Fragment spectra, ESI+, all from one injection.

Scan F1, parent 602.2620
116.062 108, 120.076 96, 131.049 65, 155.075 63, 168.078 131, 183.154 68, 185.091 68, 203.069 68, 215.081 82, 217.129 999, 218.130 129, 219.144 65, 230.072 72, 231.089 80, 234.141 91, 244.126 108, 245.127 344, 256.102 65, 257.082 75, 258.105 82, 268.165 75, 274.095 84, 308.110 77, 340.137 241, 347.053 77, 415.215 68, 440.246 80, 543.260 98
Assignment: Likely formula C29H39N5O7S ([M+H]+, ion C29H40N5O7S+). This scan alone may not settle the call. It comes off at 3.0 min.
Candidates for C29H39N5O7S [M+H]+, with the chance of each: CSCCC(NC(=O)C1CCC(=O)N1)C(=O)N1CCCC1C(=O)NC(Cc1ccccc1)C(=O)N1CCCC1C(=O)O (in silico) 18% | not listed 82%
Peak assignments: 120.076 C3H10N3O2+ | 131.049 C9H7O+ | 185.091 C8H13N2O3+ | 203.069 C12H11O3+ | 217.129 C8H17N4O3+ | 219.144 C8H19N4O3+ | 268.165 C13H22N3O3+ | 543.260 C28H39N4O5S+ (loss of CHNO2)

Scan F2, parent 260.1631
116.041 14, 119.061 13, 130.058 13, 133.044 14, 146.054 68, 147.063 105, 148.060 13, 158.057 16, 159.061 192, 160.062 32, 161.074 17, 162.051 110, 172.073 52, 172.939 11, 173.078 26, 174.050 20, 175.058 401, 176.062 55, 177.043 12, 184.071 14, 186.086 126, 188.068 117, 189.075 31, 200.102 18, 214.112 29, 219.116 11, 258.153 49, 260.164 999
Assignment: Ion formula probably C16H22NO2+. Much of the strong signal is not assigned to this ion. It comes off at 3.5 min.

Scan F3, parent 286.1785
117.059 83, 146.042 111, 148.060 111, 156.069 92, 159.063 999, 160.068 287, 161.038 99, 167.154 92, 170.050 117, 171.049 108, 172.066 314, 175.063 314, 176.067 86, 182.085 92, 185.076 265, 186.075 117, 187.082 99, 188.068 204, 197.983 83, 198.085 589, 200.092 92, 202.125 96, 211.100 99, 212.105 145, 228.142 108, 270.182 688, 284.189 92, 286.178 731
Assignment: Composition C18H24NO2+; not identified further. This scan alone may not settle the call. Much of the strong signal is not assigned to this ion. It comes off at 3.6 min.

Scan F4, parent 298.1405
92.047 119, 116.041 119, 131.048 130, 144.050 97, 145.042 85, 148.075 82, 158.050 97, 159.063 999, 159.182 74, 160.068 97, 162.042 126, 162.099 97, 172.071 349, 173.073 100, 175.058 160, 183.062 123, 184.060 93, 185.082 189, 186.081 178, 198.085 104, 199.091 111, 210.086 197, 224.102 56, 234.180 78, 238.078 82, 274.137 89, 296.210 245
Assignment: Ion formula probably C16H21NNaO3+. This ion alone may not settle the call. It comes off at 4.1 min.

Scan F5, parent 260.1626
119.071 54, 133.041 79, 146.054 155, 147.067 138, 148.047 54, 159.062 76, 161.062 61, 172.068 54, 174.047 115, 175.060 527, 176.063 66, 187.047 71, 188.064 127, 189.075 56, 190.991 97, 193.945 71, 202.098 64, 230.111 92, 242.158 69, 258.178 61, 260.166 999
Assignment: Ion formula probably C16H22NO2+. This scan alone may not settle the call. It comes off at 5.1 min.

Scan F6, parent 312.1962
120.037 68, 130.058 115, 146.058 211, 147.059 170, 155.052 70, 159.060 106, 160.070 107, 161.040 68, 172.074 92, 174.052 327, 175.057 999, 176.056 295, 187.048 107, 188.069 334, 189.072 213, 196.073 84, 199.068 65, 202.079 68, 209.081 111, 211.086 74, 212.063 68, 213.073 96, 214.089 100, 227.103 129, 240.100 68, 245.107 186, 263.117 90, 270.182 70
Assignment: Ion formula probably C20H26NO2+. This scan alone may not settle the call. Much of the strong signal is not assigned to this ion. It comes off at 5.1 min.

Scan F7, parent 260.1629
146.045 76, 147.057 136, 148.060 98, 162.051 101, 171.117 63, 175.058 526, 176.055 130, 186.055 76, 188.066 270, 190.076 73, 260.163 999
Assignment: Ion formula probably C16H22NO2+. Much of the strong signal is not assigned to this ion. It comes off at 6.1 min.

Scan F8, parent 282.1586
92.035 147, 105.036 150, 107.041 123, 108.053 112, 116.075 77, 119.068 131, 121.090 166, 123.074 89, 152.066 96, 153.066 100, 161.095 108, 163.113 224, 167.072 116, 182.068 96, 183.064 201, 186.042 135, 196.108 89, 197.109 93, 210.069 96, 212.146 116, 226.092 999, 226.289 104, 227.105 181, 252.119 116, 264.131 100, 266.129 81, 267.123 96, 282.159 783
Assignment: Ion formula probably C17H20N3O+. This scan alone may not settle the call. Much of the strong signal is not assigned to this ion. It comes off at 6.5 min.

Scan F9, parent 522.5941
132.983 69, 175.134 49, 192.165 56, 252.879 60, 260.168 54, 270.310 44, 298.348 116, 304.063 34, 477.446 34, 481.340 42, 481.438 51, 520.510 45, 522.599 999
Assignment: Ion formula probably C36H76N+. This scan alone may not settle the call. It comes off at 8.5 min.

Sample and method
Sample origin: Pseudomonas aeruginosa
Instrument: microTOF LC
Sample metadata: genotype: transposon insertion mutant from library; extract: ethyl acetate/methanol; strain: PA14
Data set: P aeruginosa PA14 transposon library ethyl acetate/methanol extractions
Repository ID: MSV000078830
